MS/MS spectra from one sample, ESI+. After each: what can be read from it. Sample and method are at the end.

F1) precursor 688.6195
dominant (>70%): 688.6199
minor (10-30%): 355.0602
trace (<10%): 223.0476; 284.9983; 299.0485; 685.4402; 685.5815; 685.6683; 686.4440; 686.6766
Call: Likely inorganic or metal-containing ion. A better scan would help confirm this. Confidence 0.77. RT 7.1 min.

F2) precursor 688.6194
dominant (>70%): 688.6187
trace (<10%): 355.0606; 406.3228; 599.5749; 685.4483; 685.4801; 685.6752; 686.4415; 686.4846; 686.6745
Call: Likely inorganic or metal-containing ion. A better scan would help confirm this. Confidence 0.78. RT 7.1 min.

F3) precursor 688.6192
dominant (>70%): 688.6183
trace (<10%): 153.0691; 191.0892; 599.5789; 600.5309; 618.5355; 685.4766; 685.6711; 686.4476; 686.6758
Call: Likely inorganic or metal-containing ion. A better scan would help confirm this. Confidence 0.78. RT 7.2 min.

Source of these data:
Organism or sample type: Lyngbya sp.
MS platform: impact HD
Material: cyanobacterial biomass
Latitude and longitude as deposited: 4.27 S, 152.34 E
Setting: Papua New Guinea
Shrimp association: shrimp
Extract: dichloromethane-methanol (2:1)
Data set: Moorena bouillonii extracts
